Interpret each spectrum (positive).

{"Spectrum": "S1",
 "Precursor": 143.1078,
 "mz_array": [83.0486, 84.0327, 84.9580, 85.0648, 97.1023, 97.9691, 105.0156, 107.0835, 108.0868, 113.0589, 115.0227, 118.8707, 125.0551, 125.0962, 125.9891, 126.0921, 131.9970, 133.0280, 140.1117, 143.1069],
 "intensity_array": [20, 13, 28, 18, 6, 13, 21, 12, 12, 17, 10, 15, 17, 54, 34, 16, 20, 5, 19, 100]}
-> Ion formula C8H15O2+; adduct and structure open. Observed at 1.0 min.

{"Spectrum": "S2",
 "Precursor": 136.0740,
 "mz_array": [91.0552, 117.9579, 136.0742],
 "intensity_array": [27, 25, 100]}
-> Ion formula probably C6H11NNaO+. This ion alone may not settle the call. Observed at 1.1 min.

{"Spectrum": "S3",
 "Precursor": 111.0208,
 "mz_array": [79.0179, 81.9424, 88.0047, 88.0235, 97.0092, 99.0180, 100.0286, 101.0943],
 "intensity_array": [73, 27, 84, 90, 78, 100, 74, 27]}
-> Ion formula probably C2H8O3P+. Much of the strong signal is not assigned to this ion. Observed at 1.1 min.

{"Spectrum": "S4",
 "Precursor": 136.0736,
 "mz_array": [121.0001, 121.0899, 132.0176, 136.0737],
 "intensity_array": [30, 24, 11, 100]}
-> Ion formula probably C6H11NNaO+. This ion alone may not settle the call. Observed at 1.2 min.

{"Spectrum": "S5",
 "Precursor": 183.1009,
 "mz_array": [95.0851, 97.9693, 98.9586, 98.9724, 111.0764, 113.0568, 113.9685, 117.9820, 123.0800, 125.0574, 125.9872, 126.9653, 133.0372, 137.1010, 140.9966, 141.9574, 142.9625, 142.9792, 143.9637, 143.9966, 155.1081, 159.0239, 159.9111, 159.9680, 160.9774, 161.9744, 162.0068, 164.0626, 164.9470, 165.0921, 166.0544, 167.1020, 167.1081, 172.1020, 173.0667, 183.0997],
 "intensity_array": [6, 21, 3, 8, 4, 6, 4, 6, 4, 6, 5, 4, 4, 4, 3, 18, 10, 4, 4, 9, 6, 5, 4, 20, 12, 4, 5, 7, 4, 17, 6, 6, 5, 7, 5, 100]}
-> Ion formula probably C10H15O3+. This spectrum alone may not be enough to confirm it. Observed at 1.4 min.

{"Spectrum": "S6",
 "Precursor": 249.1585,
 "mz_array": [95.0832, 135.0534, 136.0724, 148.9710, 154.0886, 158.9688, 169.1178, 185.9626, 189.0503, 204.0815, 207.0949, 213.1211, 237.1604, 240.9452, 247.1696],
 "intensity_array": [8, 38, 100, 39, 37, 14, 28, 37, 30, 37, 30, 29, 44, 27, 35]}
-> Ion formula probably C12H22N2NaO2+. A better scan would help confirm this. Much of the strong signal is not assigned to this ion. Observed at 1.5 min.

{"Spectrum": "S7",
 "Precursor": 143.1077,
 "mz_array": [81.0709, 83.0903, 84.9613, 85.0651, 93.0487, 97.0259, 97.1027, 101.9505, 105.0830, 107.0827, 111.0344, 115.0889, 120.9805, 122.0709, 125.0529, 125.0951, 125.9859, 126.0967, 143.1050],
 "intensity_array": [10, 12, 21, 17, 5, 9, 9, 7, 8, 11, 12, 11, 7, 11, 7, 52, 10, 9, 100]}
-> Ion formula C8H15O2+; adduct and structure open. Observed at 1.5 min.

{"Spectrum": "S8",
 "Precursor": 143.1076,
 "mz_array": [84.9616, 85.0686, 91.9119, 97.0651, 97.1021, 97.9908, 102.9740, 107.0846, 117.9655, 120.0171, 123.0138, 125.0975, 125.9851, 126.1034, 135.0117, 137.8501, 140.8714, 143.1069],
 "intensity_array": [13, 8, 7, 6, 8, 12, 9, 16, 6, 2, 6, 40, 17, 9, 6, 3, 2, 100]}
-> Ion C8H15O2+, likely [M+H]+ of C8H14O2; structure open. Observed at 1.5 min.

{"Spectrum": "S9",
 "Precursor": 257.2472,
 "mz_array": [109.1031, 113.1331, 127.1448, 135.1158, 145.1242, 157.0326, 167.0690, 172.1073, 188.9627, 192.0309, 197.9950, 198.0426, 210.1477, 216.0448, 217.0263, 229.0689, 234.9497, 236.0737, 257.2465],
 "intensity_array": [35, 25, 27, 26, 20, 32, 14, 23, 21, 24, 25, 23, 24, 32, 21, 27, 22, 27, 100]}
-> Ion formula probably C16H33O2+. A better scan would help confirm this. Much of the strong signal is not assigned to this ion. Observed at 1.6 min.

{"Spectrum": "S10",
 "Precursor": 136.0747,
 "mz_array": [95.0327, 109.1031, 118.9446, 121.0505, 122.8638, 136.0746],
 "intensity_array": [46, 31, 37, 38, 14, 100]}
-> Ion formula probably C8H10NO+. A better scan would help confirm this. Observed at 1.7 min.

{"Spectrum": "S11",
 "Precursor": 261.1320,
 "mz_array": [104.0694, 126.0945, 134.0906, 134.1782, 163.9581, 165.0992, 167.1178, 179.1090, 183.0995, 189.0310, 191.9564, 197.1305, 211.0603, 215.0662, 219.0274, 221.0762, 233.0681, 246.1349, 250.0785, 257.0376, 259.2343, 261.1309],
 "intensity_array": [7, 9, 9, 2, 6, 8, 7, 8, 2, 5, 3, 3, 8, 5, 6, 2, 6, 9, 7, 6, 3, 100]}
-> Ion formula probably C10H22NaO6+. This ion alone may not settle the call. Observed at 1.9 min.

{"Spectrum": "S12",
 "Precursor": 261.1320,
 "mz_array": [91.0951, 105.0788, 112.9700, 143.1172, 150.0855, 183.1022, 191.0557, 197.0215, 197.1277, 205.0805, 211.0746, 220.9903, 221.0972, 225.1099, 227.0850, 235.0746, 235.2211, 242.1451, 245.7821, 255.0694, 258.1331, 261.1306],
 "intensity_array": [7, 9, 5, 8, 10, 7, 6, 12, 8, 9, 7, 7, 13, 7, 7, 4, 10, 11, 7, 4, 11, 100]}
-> Ion formula probably C10H22NaO6+. This ion alone may not settle the call. Observed at 2.0 min.

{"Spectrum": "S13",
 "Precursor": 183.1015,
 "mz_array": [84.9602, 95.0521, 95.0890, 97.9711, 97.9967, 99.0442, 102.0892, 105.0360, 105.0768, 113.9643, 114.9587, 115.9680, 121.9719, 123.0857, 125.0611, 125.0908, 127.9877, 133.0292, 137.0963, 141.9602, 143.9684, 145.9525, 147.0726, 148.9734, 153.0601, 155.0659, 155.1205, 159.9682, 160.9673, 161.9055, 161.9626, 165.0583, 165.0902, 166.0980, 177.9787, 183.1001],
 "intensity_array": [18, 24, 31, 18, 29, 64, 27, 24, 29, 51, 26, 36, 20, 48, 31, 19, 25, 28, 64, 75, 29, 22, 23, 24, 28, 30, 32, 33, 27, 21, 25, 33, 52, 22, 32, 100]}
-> Ion formula probably C10H15O3+. Much of the strong signal is not assigned to this ion. Observed at 2.0 min.

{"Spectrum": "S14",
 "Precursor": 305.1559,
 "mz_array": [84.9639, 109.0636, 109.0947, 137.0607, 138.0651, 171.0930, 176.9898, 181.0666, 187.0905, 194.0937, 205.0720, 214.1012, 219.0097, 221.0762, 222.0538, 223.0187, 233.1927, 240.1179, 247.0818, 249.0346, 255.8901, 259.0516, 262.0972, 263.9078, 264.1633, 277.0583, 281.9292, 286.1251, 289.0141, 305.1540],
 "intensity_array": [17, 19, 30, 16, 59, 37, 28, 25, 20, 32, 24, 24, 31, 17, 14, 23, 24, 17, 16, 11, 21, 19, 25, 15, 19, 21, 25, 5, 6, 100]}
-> Ion formula probably C12H26NaO7+. This ion alone may not settle the call. Much of the strong signal is not assigned to this ion. Observed at 2.0 min.

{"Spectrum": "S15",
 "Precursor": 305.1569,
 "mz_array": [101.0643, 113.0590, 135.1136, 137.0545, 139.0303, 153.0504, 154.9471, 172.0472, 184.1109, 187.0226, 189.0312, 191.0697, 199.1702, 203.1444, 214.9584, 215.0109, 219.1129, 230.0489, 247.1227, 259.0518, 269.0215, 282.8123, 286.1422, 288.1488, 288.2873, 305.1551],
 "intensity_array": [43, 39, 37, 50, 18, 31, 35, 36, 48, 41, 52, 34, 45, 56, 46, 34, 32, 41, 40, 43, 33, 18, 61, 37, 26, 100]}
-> Ion formula probably C12H26NaO7+. This ion alone may not settle the call. Much of the strong signal is not assigned to this ion. Observed at 2.0 min.

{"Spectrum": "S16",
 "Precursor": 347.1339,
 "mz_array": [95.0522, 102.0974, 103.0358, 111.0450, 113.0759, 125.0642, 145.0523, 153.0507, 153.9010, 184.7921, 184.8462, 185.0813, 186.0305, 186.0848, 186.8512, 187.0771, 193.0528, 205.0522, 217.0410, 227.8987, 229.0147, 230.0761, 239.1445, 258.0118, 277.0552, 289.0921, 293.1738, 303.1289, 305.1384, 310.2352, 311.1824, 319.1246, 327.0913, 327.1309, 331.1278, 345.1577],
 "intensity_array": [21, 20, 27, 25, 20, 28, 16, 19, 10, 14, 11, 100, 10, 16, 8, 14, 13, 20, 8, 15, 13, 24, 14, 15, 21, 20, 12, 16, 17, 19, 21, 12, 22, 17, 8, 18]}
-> Ion formula probably C15H23O9+. Much of the strong signal is not assigned to this ion. Observed at 2.0 min.

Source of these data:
Source: Homo sapiens
Instrument: maXis
Sample metadata: material: phone surface swab; time: 4 months after first collection (Time2); method: maXis Impact, ESI positive; extract: ethanol-water (1:1)
Study: Trace detection 10 volunteers 4 months later Time2
MassIVE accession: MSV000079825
